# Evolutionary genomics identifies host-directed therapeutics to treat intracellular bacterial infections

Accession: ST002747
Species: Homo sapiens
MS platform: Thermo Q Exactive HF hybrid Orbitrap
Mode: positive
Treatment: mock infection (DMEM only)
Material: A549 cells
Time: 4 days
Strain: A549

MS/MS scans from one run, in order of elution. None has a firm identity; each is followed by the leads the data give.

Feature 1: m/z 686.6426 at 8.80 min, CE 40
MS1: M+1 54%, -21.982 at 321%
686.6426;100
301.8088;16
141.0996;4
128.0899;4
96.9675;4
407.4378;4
Composition C43H85NNaO3+; not identified further. This ion alone may not settle the call.

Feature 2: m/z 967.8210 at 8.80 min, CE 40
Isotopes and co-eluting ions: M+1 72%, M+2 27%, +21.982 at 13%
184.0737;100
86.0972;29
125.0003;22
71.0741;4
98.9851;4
Ion formula probably C57H112N2O7P+.
Peak assignments: 86.0972 C5H12N+ | 125.0003 C2H6O4P+ | 184.0737 C5H15NO4P+

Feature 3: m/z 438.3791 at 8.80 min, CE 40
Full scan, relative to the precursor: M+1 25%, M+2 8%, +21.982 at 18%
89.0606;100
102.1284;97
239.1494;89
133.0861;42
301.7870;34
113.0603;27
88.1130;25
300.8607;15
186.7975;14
Ion formula probably C23H52NO6+. Likely class: Organooxygen compounds.
Peak assignments: 113.0603 C6H9O2+ | 239.1494 C10H23O6+

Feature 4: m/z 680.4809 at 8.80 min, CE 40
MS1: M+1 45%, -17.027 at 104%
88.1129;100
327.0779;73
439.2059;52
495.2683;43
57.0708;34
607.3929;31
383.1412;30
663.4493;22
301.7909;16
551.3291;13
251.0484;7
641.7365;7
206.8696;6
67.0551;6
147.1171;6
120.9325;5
Ion formula probably C42H67NO4P+.
Peak assignments: 57.0708 C4H9+ | 67.0551 C5H7+ | 147.1171 C11H15+ | 251.0484 C12H12O4P+ | 439.2059 C26H32O4P+ | 495.2683 C30H40O4P+ | 607.3929 C38H56O4P+

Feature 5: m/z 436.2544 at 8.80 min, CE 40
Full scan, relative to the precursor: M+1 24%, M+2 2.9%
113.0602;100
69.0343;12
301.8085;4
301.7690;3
[M+NH4]+ of C20H34O9; best candidate, uncertain: C=C(C)C(=O)OCCOCCOCCOCCOCCOCCOC(=O)C(=C)C.
Peak assignments: 69.0343 C4H5O+ | 113.0602 C6H9O2+
Ranked candidates for C20H34O9 [M+NH4]+: 68% C=C(C)C(=O)OCCOCCOCCOCCOCCOCCOC(=O)C(=C)C | 32% something else

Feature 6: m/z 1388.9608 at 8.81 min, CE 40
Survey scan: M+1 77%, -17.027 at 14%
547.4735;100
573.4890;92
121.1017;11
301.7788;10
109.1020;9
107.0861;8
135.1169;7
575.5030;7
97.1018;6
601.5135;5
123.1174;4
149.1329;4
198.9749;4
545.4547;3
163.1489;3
Ion formula probably C75H140NO17P2+. This ion alone may not settle the call. Much of the strong signal is not assigned to this ion.

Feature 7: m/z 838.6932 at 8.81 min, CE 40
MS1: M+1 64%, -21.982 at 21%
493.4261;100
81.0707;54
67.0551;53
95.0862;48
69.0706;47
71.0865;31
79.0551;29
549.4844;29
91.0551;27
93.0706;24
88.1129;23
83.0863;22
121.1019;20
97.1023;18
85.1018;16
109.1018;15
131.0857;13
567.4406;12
Composition C53H92NO6+; not identified further. Likely class: Glycerolipids.
Peak assignments: 67.0551 C5H7+ | 69.0706 C5H9+ | 71.0865 C5H11+ | 79.0551 C6H7+ | 81.0707 C6H9+ | 83.0863 C6H11+ | 85.1018 C6H13+ | 91.0551 C7H7+ | 93.0706 C7H9+ | 95.0862 C7H11+ | 97.1023 C7H13+ | 109.1018 C8H13+ | 121.1019 C9H13+ | 131.0857 C10H11+

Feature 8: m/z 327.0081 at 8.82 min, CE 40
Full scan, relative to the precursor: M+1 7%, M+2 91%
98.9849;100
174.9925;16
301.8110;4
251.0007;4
Ion formula probably C9H19Cl3O4P+.

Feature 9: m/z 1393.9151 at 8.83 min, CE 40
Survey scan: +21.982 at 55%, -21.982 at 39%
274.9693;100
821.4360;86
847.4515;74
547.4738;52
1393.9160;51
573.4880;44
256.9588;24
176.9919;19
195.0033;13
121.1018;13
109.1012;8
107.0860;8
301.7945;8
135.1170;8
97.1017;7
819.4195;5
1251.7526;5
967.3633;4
Tentatively the lipid CL 66:5 (C75H136O17P2, [M+Na]+). Much of the strong signal is not assigned to this ion.

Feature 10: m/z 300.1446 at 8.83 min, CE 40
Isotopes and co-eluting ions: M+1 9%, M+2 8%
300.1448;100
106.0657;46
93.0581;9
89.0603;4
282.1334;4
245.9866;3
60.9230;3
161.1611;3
Formula candidates: C14H22NO6+ (62% of fragment height). If right, neutral C14H21NO6, [M+H]+. If C14H22NO6+: assigned ions: 106.0657 C7H8N+, 89.0603 C4H9O2+.

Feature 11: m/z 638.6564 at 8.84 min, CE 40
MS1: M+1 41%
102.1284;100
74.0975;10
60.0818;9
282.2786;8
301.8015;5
Small ions: 102.1284 C6H16N+, 74.0975 C4H12N+. Formula candidates: C40H84N3O2+ (44% of fragment height).

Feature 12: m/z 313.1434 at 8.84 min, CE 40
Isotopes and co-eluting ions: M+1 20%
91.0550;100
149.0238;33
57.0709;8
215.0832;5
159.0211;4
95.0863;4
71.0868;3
[M+H]+ of C19H20O4; probably Benzyl butyl phthalate, CCCCOC(=O)c1ccccc1C(=O)OCc1ccccc1 or a near isomer. Likely class: Benzene and substituted derivatives.
Peak assignments: 57.0709 C4H9+ | 91.0550 C7H7+ | 149.0238 C8H5O3+
Ranked candidates for C19H20O4 [M+H]+: 82% Benzyl butyl phthalate, CCCCOC(=O)c1ccccc1C(=O)OCc1ccccc1 | 18% something else

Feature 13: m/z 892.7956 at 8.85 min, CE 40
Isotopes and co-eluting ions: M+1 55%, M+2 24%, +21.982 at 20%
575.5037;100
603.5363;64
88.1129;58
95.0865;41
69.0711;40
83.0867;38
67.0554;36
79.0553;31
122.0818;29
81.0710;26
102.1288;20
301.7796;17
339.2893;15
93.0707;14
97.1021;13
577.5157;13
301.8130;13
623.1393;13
Small ions: 122.0818 C4H12NO3+, 102.1288 C6H16N+, 97.1021 C7H13+, 95.0865 C7H11+, 93.0707 C7H9+, 88.1129 C5H14N+, 79.0553 C6H7+.

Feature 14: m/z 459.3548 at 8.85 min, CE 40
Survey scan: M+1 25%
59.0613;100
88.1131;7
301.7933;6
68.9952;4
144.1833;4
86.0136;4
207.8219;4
Small ions: 88.1131 C5H14N+, 59.0613 C2H7N2+.

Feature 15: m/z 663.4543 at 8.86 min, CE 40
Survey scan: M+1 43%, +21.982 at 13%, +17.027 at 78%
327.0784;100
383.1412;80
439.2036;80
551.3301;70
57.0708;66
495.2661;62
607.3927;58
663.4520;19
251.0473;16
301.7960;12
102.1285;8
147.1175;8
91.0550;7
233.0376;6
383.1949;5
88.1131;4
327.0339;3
Small ions: 147.1175 C11H15+, 102.1285 C6H16N+, 91.0550 C7H7+, 57.0708 C4H9+.
